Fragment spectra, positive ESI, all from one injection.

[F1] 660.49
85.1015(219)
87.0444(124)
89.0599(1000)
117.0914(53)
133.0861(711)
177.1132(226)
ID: Small ions: 133.0861 C6H13O3+, 117.0914 C6H13O2+, 89.0599 C4H9O2+, 87.0444 C4H7O2+, 85.1015 C6H13+. No formula scored well. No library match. tR 10.2 min.

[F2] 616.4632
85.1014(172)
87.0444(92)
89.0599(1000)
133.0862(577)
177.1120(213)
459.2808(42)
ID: Small ions: 133.0862 C6H13O3+, 89.0599 C4H9O2+, 87.0444 C4H7O2+, 85.1014 C6H13+. No formula scored well. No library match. tR 10.3 min.

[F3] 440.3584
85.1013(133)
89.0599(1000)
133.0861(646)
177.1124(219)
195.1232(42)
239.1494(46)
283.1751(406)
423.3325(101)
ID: Small ions: 133.0861 C6H13O3+, 89.0599 C4H9O2+, 85.1013 C6H13+. No formula scored well. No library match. tR 10.3 min.

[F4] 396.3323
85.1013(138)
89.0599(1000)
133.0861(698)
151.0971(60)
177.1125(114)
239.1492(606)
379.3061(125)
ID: Small ions: 151.0971 C6H15O4+, 133.0861 C6H13O3+, 89.0599 C4H9O2+, 85.1013 C6H13+. No formula scored well. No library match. tR 10.3 min.

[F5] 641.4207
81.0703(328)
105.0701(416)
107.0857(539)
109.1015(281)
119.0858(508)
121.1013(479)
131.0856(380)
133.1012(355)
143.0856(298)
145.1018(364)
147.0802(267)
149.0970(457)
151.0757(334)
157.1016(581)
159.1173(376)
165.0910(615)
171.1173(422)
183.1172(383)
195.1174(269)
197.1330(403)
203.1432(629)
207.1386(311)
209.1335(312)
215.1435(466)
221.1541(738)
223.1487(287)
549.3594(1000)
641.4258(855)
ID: Small ions: 171.1173 C13H15+, 159.1173 C12H15+, 151.0757 C9H11O2+, 147.0802 C10H11O+, 143.0856 C11H11+, 133.1012 C10H13+, 131.0856 C10H11+, 121.1013 C9H13+, 119.0858 C9H11+, 109.1015 C8H13+, 107.0857 C8H11+, 105.0701 C8H9+, 81.0703 C6H9+. No formula scored well. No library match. tR 10.3 min.

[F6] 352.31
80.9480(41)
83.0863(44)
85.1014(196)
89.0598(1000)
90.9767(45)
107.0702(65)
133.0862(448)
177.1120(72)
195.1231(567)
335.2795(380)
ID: Small ions: 133.0862 C6H13O3+, 107.0702 C4H11O3+, 89.0598 C4H9O2+, 85.1014 C6H13+. No formula scored well. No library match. tR 10.4 min.

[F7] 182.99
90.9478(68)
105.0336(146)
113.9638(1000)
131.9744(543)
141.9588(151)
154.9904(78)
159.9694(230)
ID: Likely inorganic or metal-containing ion. tR 10.4 min.

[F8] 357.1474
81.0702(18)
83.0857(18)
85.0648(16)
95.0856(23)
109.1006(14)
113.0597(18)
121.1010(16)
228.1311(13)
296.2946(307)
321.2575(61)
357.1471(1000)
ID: Small ions: 121.1010 C9H13+, 113.0597 C6H9O2+, 95.0856 C7H11+, 85.0648 C5H9O+, 83.0857 C6H11+, 81.0702 C6H9+. No formula scored well. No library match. tR 10.4 min.

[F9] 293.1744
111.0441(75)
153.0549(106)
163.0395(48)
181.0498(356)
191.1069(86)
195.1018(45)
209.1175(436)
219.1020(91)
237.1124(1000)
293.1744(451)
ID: Small ions: 153.0549 C8H9O3+, 111.0441 C6H7O2+. No formula scored well. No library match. tR 10.4 min.

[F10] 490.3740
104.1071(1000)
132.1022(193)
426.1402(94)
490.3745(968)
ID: Small ions: 132.1022 C6H14NO2+, 104.1071 C5H14NO+. No formula scored well. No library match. tR 10.5 min.

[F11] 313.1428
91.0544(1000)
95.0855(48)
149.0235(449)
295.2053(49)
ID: Small ions: 91.0544 C7H7+. No formula scored well. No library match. tR 10.5 min.

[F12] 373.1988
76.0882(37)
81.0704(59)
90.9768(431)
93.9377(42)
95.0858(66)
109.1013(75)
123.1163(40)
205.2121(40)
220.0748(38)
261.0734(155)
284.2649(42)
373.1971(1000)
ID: Small ions: 109.1013 C8H13+, 95.0858 C7H11+, 81.0704 C6H9+. No formula scored well. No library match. tR 10.5 min.

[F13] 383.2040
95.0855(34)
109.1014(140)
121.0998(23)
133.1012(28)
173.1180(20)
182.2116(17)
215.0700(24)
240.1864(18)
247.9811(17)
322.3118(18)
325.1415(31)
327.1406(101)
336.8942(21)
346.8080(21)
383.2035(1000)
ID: Small ions: 173.1180 C9H17O3+, 133.1012 C10H13+, 109.1014 C8H13+, 95.0855 C7H11+. No formula scored well. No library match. tR 10.5 min.

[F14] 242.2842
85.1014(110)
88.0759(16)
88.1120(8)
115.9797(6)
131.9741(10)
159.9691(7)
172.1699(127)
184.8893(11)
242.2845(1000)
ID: Small ions: 88.1120 C5H14N+, 85.1014 C6H13+. No formula scored well. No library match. tR 10.6 min.

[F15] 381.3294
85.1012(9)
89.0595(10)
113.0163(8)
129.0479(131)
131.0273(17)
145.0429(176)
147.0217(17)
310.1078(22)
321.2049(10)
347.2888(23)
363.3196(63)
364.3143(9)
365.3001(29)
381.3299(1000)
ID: Small ions: 89.0595 C4H9O2+, 85.1012 C6H13+. No formula scored well. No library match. tR 10.6 min.

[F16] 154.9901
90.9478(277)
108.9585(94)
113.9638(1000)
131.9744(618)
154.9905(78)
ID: Likely inorganic or metal-containing ion. tR 10.6 min.

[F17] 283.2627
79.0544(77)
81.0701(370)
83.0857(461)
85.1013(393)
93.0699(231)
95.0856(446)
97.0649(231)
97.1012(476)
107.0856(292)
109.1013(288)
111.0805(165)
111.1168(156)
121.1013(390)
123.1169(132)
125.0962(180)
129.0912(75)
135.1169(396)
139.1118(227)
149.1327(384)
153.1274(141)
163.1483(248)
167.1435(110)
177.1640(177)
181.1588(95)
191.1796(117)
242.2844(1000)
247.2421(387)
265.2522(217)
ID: Small ions: 167.1435 C11H19O+, 153.1274 C10H17O+, 139.1118 C9H15O+, 129.0912 C7H13O2+, 125.0962 C8H13O+, 123.1169 C9H15+, 111.1168 C8H15+, 111.0805 C7H11O+, 109.1013 C8H13+, 97.1012 C7H13+, 97.0649 C6H9O+, 95.0856 C7H11+, 85.1013 C6H13+, 83.0857 C6H11+, 81.0701 C6H9+, 79.0544 C6H7+. No formula scored well. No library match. tR 10.6 min.

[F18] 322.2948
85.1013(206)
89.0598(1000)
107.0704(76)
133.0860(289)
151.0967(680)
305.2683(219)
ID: Small ions: 151.0967 C6H15O4+, 107.0704 C4H11O3+, 89.0598 C4H9O2+, 85.1013 C6H13+. No formula scored well. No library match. tR 10.6 min.

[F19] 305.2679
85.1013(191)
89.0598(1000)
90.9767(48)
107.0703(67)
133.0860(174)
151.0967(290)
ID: Small ions: 151.0967 C6H15O4+, 133.0860 C6H13O3+, 107.0703 C4H11O3+, 89.0598 C4H9O2+, 85.1013 C6H13+. No formula scored well. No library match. tR 10.6 min.

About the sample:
Source given for the study: environmental samples
Acquired on: Q Exactive
Latitude and longitude as deposited: 34.85 N, 121.50 W
Method: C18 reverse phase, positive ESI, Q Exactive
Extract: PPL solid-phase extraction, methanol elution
Material: seawater dissolved organic matter
Title: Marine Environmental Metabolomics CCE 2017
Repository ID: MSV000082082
